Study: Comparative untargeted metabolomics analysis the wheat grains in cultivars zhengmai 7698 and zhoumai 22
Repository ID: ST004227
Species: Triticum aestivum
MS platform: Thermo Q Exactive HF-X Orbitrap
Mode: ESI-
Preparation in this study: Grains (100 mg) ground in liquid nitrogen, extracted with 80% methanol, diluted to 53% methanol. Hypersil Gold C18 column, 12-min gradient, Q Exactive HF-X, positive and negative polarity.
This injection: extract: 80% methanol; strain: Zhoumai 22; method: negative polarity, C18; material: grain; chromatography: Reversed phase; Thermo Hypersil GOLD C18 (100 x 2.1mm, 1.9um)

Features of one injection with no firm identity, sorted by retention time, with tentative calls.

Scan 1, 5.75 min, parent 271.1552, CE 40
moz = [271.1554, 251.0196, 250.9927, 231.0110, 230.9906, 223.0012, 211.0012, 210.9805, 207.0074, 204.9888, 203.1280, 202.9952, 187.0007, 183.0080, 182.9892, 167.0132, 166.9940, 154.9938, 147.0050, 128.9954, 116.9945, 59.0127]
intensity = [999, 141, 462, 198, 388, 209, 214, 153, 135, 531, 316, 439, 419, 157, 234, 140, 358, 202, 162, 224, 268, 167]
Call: Unknown. The spectrum may be mixed.

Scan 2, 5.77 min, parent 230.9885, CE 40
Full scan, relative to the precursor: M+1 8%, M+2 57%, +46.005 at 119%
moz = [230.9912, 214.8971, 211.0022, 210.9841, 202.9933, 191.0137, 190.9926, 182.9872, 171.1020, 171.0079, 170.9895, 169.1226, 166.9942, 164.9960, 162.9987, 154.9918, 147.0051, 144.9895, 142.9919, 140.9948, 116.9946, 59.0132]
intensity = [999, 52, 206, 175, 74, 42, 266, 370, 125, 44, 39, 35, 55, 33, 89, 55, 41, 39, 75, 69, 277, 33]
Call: Losses from the precursor: CO to 202.9933.

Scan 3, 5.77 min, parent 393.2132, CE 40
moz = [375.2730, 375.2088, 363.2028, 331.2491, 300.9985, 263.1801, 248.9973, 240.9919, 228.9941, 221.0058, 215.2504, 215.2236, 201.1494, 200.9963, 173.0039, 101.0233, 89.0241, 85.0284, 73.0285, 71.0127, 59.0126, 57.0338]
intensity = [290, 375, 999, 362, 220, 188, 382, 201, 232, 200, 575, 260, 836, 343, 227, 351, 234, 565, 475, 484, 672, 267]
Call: No annotation. The spectrum may be mixed.

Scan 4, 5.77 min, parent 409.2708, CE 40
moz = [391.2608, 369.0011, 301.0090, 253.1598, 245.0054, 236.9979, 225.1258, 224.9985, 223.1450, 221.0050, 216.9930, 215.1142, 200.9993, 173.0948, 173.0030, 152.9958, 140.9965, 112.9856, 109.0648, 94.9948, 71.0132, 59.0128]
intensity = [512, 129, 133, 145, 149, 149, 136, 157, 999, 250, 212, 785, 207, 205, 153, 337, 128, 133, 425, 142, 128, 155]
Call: Unknown. The spectrum may be mixed.

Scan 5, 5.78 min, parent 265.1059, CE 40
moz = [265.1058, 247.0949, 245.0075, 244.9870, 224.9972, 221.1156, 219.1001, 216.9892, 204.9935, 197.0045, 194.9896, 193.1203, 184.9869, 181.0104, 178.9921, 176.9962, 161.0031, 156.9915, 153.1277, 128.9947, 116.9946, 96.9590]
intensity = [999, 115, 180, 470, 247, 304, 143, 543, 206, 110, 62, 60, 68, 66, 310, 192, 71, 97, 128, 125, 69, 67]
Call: Losses from the precursor: CO2 to 221.1156. The spectrum may be mixed.

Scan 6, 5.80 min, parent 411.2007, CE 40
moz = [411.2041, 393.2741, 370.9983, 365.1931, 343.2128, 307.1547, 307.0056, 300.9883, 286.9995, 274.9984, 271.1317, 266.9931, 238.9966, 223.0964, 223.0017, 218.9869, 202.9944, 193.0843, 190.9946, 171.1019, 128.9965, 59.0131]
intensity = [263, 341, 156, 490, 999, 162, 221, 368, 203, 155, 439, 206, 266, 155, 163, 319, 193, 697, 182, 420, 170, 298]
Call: Losses from the precursor: CH2O2 to 365.1931. The spectrum may be mixed.

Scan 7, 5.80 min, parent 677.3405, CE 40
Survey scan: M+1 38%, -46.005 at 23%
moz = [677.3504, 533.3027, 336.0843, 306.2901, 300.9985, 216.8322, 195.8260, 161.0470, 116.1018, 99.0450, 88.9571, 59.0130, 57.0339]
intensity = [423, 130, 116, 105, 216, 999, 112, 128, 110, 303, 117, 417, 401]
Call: Unassigned.

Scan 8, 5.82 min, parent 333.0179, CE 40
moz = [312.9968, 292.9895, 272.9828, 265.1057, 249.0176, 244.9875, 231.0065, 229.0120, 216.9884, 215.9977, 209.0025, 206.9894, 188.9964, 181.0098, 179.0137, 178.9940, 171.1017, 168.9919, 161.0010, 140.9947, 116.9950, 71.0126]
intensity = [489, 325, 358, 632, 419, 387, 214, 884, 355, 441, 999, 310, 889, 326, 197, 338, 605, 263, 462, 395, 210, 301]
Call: Probably not a sample metabolite as such: cobalt adduct ion, CoC7H18N2O7S-. Confidence 0.62. The spectrum may be mixed.
